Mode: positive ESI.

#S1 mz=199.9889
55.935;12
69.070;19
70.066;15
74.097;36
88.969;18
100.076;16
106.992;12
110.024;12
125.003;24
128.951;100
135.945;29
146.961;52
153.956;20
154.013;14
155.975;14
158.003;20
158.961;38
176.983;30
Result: Reads as inorganic or metal-containing ion. Estimated probability 0.80. Observed at 52 s.

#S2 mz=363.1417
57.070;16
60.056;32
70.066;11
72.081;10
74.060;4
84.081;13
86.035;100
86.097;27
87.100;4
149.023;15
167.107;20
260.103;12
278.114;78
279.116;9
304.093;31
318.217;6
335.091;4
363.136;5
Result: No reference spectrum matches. No formula scored well. Low-mass fragments fit 86.097 C5H12N+, 84.081 C5H10N+, 72.081 C4H10N+, 70.066 C4H8N+, 57.070 C4H9+. Observed at 47 s.

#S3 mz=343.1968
70.065;60 C4H8N+
72.081;23 C4H10N+
84.081;31 C5H10N+
86.097;96 C5H12N+
89.060;11 C4H9O2+
105.033;58 C7H5O+
110.071;8 C5H8N3+
112.051;12 C4H6N3O+
116.071;100 C5H10NO2+
129.102;8 C6H13N2O+
163.076;84 C10H11O2+
183.113;21 C9H15N2O2+
196.061;27 C9H10NO4+
200.139;9 C9H18N3O2+
210.051;11
211.107;11 C10H15N2O3+
228.134;58 C10H18N3O3+
230.114;8 C9H16N3O4+
Result: [M+H]+ of C15H26N4O5; a weak lead is Leu-Asn-Pro, CC(C)CC(N)C(=O)NC(CC(N)=O)C(=O)N1CCCC1C(=O)O or something close to it. Estimated probability 0.50. Observed at 47 s.
Chance of each structure for C15H26N4O5 [M+H]+: Leu-Asn-Pro, CC(C)CC(N)C(=O)NC(CC(N)=O)C(=O)N1CCCC1C(=O)O, p=10%; Ile-Asn-Pro, CCC(C)C(N)C(=O)NC(CC(N)=O)C(=O)N1CCCC1C(=O)O, p=3%; other, p=87%

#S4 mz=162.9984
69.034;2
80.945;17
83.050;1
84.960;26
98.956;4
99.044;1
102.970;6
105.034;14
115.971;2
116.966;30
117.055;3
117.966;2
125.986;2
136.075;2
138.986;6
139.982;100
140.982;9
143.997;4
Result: Reads as inorganic or metal-containing ion. Estimated probability 0.80. Observed at 54 s.

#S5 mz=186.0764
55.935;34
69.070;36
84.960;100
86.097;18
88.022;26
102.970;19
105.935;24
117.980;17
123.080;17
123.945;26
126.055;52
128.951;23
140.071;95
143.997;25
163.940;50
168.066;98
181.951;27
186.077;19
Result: Ion C8H12NO4+, likely [M+H]+ of C8H11NO4; structure open. Much of the strong signal is not assigned to this ion. Observed at 47 s.

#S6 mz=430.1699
70.066;42 C4H8N+
72.081;13 C4H10N+
73.029;10 C3H5O2+
81.034;5 C5H5O+
84.045;7 C4H6NO+
84.081;22 C5H10N+
86.096;22 C5H12N+
116.071;5 C5H10NO2+
120.080;8 C8H10N+
140.068;10
148.036;6
187.109;8
215.140;12
234.113;28 C13H16NO3+
262.106;21 C14H16NO4+
280.118;100 C14H18NO5+
304.931;7
340.164;12
Result: Ion C19H28NO10+, likely [M+H]+ of C19H27NO10; structure open. This scan alone may not settle the call. Estimated probability 0.91. Observed at 46 s.

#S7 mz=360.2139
70.065;5 C4H8N+
72.081;65 C4H10N+
84.081;8 C5H10N+
86.097;100 C5H12N+
87.100;5
116.071;5 C5H10NO2+
128.071;2
129.102;7 C6H13N2O+
130.050;4 C5H8NO3+
148.061;26 C5H10NO4+
163.076;7 C10H11O2+
185.165;88 C10H21N2O+
186.168;8
213.160;41 C11H21N2O2+
214.163;6
247.129;4 C10H19N2O5+
261.145;17 C11H21N2O5+ (loss of C5H9NO)
360.213;4 C16H30N3O6+ (precursor)
Result: [M+H]+ of C16H29N3O6; a weak lead is Leu-Val-Glu, CC(C)CC(N)C(=O)NC(C(=O)NC(CCC(=O)O)C(=O)O)C(C)C or something close to it. Estimated probability 0.51. Observed at 51 s.
Chance of each structure for C16H29N3O6 [M+H]+: Leu-Val-Glu, CC(C)CC(N)C(=O)NC(C(=O)NC(CCC(=O)O)C(=O)O)C(C)C, p=8%; Val-Leu-Glu, CC(C)CC(NC(=O)C(N)C(C)C)C(=O)NC(CCC(=O)O)C(=O)O, p=6%; other, p=86%

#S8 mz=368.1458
53.916;3
60.045;6 C2H6NO+
70.066;8 C4H8N+
72.081;8 C4H10N+
84.081;22 C5H10N+
86.097;24 C5H12N+
87.056;5 C3H7N2O+
102.055;4 C4H8NO2+
110.071;9 C5H8N3+
116.071;8 C5H10NO2+
120.081;46 C8H10N+
140.068;22
162.091;16 C10H12NO+
207.113;100 C11H15N2O2+
208.116;8
235.107;15 C12H15N2O3+
237.121;6
252.073;40 C11H12N2O5+•
Result: [M+H]+ of C16H21N3O7; a weak lead is Ser-Phe-Asp, NC(CO)C(=O)NC(Cc1ccccc1)C(=O)NC(CC(=O)O)C(=O)O or something close to it. Class: Polypeptides. Estimated probability 0.52. Observed at 49 s.
Chance of each structure for C16H21N3O7 [M+H]+: Ser-Phe-Asp, NC(CO)C(=O)NC(Cc1ccccc1)C(=O)NC(CC(=O)O)C(=O)O, p=52%; Phe-Ser-Asp, NC(Cc1ccccc1)C(=O)NC(CO)C(=O)NC(CC(=O)O)C(=O)O, p=4%; other, p=44%

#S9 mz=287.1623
70.066;32 C4H8N+
72.081;37 C4H10N+
81.034;7 C5H5O+
84.081;100 C5H10N+
86.097;27 C5H12N+
109.029;15 C6H5O2+
116.071;62 C5H10NO2+
129.103;34 C6H13N2O+
130.087;59 C6H12NO2+
143.118;30 C7H15N2O+
144.102;7 C7H14NO2+
147.113;55 C6H15N2O2+
150.055;24 C8H8NO2+
168.065;7 C8H10NO3+
173.091;6 C7H13N2O3+
205.134;9 C12H17N2O+ (loss of CH6O4)
251.139;6 C13H19N2O3+ (loss of 2 H2O)
269.148;7 C13H21N2O4+ (loss of H2O)
Result: Ion C13H23N2O5+, likely [M+H]+ of C13H22N2O5; structure open. Class: Carboxylic acids and derivatives. Estimated probability 0.73. Observed at 57 s.

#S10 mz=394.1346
86.097;52 C5H12N+
150.055;35 C8H8NO2+
151.040;21 C8H7O3+
164.107;34 C10H14NO+
178.050;54 C9H8NO3+
179.034;71 C9H7O4+
182.045;53 C8H8NO4+
196.061;64 C9H10NO4+
238.071;42
243.134;21
256.082;23 C11H14NO6+
298.091;28 C13H16NO7+ (loss of C2H8O4)
309.180;100
310.184;25
316.102;48 C13H18NO8+ (loss of C2H6O3)
357.203;39
358.113;31 C15H20NO9+ (loss of 2 H2O)
376.123;24 C15H22NO10+ (loss of H2O)
Result: Ion C15H24NO11+, likely [M+H]+ of C15H23NO11; structure open. Estimated probability 0.99. Observed at 56 s.
Chance of each structure for C15H23NO11 [M+H]+: CC(=O)NC1C(O)CC(O)(C(=O)O)OC1C(OC(C)=O)C(O)COC(C)=O, p=23%; CC(=O)NC1C(O)CC(O)(C(=O)O)OC1C(O)C(COC(C)=O)OC(C)=O, p=6%; CC(=O)OCC(O)C(O)C1OC(O)(C(=O)O)C(C(C)=O)C(OC(C)=O)C1N, p=4%; CC(=O)NC(C(O)CC(=O)C(=O)O)C(O)C(O)C(COC(C)=O)OC(C)=O, p=4%; CC(=O)NC(C(O)CC(=O)C(=O)O)C(O)C(OC(C)=O)C(O)COC(C)=O, p=4%; other, p=59%

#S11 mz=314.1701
70.065;4 C4H8N+
72.081;4
84.044;2
84.081;6 C5H10N+
86.097;6 C5H12N+
95.060;3
105.034;12 C7H5O+
110.071;11 C5H8N3+
116.071;3
130.065;6 C9H8N+
149.060;100 C9H9O2+
156.077;6 C6H10N3O2+
167.082;1
268.097;4
268.165;19 C13H22N3O3+ (loss of CH2O2)
277.125;1
298.155;4
314.171;26 C14H24N3O5+ (precursor)
Result: Best ion formula, uncertain: C14H24N3O5+. Another ion of the same compound would help confirm this. Estimated probability 0.76. Observed at 55 s.

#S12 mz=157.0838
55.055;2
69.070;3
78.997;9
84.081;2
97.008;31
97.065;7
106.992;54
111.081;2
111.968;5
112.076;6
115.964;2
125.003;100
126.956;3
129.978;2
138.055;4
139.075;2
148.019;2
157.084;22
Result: Best ion formula, uncertain: C6H14NaO3+. This scan alone may not settle the call. Much of the strong signal is not assigned to this ion. Observed at 57 s.

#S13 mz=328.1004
70.065;19 C4H8N+
72.081;15 C4H10N+
73.029;4 C3H5O2+
84.081;25 C5H10N+
86.097;15 C5H12N+
89.060;35 C4H9O2+
98.984;7
110.072;13
116.071;17 C5H10NO2+
126.055;4 C6H8NO2+
133.086;20 C6H13O3+
156.076;5
186.124;14
214.120;4
250.069;16 C10H13NNaO5+ (loss of C2H6O3)
268.079;21 C10H15NNaO6+ (loss of C2H4O2)
310.089;6 C12H17NNaO7+ (loss of H2O)
328.100;100 C12H19NNaO8+ (precursor)
Result: Best ion formula, uncertain: C12H19NNaO8+. Estimated probability 0.57. Observed at 56 s.

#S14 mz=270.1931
60.056;2
70.066;9 C4H8N+
72.081;3 C4H10N+
84.081;7 C5H10N+
86.097;6 C5H12N+
98.060;5 C5H8NO+
110.072;3
128.107;11 C7H14NO+
140.071;2
148.112;5 C10H14N+
156.077;5 C6H10N3O2+
170.045;3
183.149;18 C10H19N2O+ (loss of C2H5N3O)
208.061;2
211.144;74 C11H19N2O2+ (loss of CH5N3)
212.148;9
253.166;11 C12H21N4O2+ (loss of NH3)
270.193;100 C12H24N5O2+ (precursor)
Result: [M+H]+ of C12H23N5O2; a weak lead is cyclo(L-Leu-Arg), CC(C)CC1NC(=O)C(CCCNC(=N)N)NC1=O or something close to it. Estimated probability 0.51. Observed at 48 s.
Chance of each structure for C12H23N5O2 [M+H]+: cyclo(L-Leu-Arg), CC(C)CC1NC(=O)C(CCCNC(=N)N)NC1=O, p=44%; CCC(C)C1NC(=O)C(CCCNC(=N)N)NC1=O (in silico), p=7%; other, p=49%

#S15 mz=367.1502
99.044;4 C5H7O2+
110.072;5
117.055;7 C5H9O3+
136.062;9
144.081;7 C10H10N+
146.060;9 C9H8NO+
156.081;6 C11H10N+
162.077;10
188.071;19 C11H10NO2+
192.052;4
206.067;6 C7H12NO6+
229.098;21 C13H13N2O2+
234.063;8
252.073;100 C11H12N2O5+•
258.112;6 C15H16NO3+
276.124;6 C15H18NO4+ (loss of C2H5NO3)
332.110;9
349.140;10 C17H21N2O6+ (loss of H2O)
Result: [M+H]+ of C17H22N2O7; a weak lead is 1-beta-D-Glucopyranosyl-L-tryptophan, NC(Cc1cn(C2OC(CO)C(O)C(O)C2O)c2ccccc12)C(=O)O or something close to it. Estimated probability 0.70. Observed at 56 s.
Chance of each structure for C17H22N2O7 [M+H]+: 1-beta-D-Glucopyranosyl-L-tryptophan, NC(Cc1cn(C2OC(CO)C(O)C(O)C2O)c2ccccc12)C(=O)O, p=16%; Tryptophan 2-C-mannoside, NC(Cc1c(C2OC(CO)C(O)C(O)C2O)[nH]c2ccccc12)C(=O)O, p=11%; other, p=73%

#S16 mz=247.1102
56.050;22 C3H6N+
61.011;4 C2H5S+
70.066;25 C4H8N+
72.081;25 C4H10N+
74.061;5 C3H8NO+
84.081;13 C5H10N+
86.097;65 C5H12N+
87.056;18 C3H7N2O+
104.053;58 C4H10NS+
112.088;5
115.051;6 C4H7N2O2+
116.071;100 C5H10NO2+
118.087;7 C5H12NO2+
124.087;21
132.102;43 C6H14NO2+
189.124;11 C8H17N2O3+ (loss of C2H2S)
230.139;6
247.111;19 C10H19N2O3S+ (precursor)
Result: [M+H]+ of C10H18N2O3S; a weak lead is Methionylproline, CSCCC(N)C(=O)N1CCCC1C(=O)O or something close to it. Class: Carboxylic acids and derivatives. Estimated probability 0.70. Observed at 52 s.
Chance of each structure for C10H18N2O3S [M+H]+: Methionylproline, CSCCC(N)C(=O)N1CCCC1C(=O)O, p=70%; other, p=30%

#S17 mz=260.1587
70.066;15 C4H8N+
72.081;9 C4H10N+
84.045;16 C4H6NO+
84.081;8 C5H10N+
86.097;100 C5H12N+
87.100;4
101.071;85 C4H9N2O+
102.055;7 C4H8NO2+
102.075;6
116.071;6 C5H10NO2+
129.066;42 C5H9N2O2+
129.102;11 C6H13N2O+
132.102;93 C6H14NO2+
197.128;27 C10H17N2O2+ (loss of CH5NO2)
214.144;8
233.092;3
242.034;7
243.134;23 C11H19N2O4+ (loss of NH3)
Result: Best ion formula, uncertain: C11H22N3O4+. This scan alone may not settle the call. Estimated probability 0.65. Observed at 51 s.

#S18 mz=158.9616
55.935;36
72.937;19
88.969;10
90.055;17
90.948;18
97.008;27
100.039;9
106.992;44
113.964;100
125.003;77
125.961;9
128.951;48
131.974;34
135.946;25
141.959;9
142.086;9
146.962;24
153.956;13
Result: Reads as inorganic or metal-containing ion. Estimated probability 0.80. Observed at 47 s.

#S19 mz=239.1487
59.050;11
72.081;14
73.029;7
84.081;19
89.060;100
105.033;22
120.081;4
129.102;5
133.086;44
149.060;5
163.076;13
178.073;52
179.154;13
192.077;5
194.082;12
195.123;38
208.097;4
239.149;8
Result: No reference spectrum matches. No formula scored well. Low-mass fragments fit 89.060 C4H9O2+, 84.081 C5H10N+, 72.081 C4H10N+, 59.050 C3H7O+. Observed at 52 s.

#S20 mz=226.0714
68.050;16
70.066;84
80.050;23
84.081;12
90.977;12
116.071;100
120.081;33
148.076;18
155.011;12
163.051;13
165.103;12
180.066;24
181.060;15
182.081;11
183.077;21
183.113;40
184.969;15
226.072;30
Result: Ion C10H12NO5+, likely [M+H]+ of C10H11NO5; structure open. Observed at 54 s.

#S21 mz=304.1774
60.056;5
70.066;5 C4H8N+
72.081;18 C4H10N+
84.044;4 C4H6NO+
84.081;8 C5H10N+
86.097;19 C5H12N+
87.055;5 C3H7N2O+
98.060;7 C5H8NO+
120.081;5 C8H10N+
159.113;45 C7H15N2O2+
186.168;4
187.108;11
217.134;27 C13H17N2O+ (loss of C2H5N3O)
244.145;6 C14H18N3O+ (loss of CH4N2O)
245.129;97 C14H17N2O2+ (loss of CH5N3)
246.132;17
287.150;13 C15H19N4O2+ (loss of NH3)
304.176;100 C15H22N5O2+ (precursor)
Result: Likely N=C(N)NCCCC1NC(=O)C(Cc2ccccc2)NC1=O or a close isomer (C15H21N5O2, [M+H]+). Estimated probability 0.73. Observed at 55 s.
Chance of each structure for C15H21N5O2 [M+H]+: N=C(N)NCCCC1NC(=O)C(Cc2ccccc2)NC1=O, p=73%; other, p=27%

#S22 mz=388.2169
70.066;40 C4H8N+
72.081;32 C4H10N+
84.045;28 C4H6NO+
84.081;34 C5H10N+
86.097;100 C5H12N+
101.071;32 C4H9N2O+
116.071;10 C5H10NO2+
118.086;53 C5H12NO2+
120.081;9 C8H10N+
129.102;12 C6H13N2O+
144.102;33 C7H14NO2+
197.129;11 C10H17N2O2+
215.140;12 C10H19N2O3+
240.099;11 C10H14N3O4+
242.150;10 C11H20N3O3+
243.134;21 C11H19N2O4+
270.192;41 C12H24N5O2+
370.210;8 C16H28N5O5+ (loss of H2O)
Result: Ion C16H30N5O6+, likely [M+H]+ of C16H29N5O6; structure open. This scan alone may not settle the call. Estimated probability 0.81. Observed at 51 s.
Chance of each structure for C16H29N5O6 [M+H]+: Gln-Gln-Leu, CC(C)CC(NC(=O)C(CCC(N)=O)NC(=O)C(N)CCC(N)=O)C(=O)O, p=35%; Gln-Gln-Ile, CCC(C)C(NC(=O)C(CCC(N)=O)NC(=O)C(N)CCC(N)=O)C(=O)O, p=8%; other, p=57%

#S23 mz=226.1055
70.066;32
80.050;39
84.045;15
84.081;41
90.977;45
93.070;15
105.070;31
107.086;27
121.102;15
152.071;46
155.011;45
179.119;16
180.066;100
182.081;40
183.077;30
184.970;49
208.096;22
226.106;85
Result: Ion formula C9H17NNaO4+; adduct and structure open. Another ion of the same compound would help confirm this. Observed at 48 s.

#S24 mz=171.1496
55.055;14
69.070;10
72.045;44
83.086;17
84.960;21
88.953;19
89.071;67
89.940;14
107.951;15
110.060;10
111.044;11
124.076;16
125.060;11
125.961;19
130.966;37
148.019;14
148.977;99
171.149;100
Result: Best ion formula, uncertain: C9H19N2O+. Much of the strong signal is not assigned to this ion. Observed at 55 s.

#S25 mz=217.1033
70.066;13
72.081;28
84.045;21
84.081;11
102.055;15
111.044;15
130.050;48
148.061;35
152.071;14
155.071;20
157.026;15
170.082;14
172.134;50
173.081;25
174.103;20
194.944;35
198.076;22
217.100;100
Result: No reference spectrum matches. No formula scored well. Observed at 45 s.

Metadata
Source: Mus musculus
Acquired on: Q Exactive
Method: C18 UHPLC, Q Exactive, positive mode
Strain: C57BL/6N
Material: feces
Study: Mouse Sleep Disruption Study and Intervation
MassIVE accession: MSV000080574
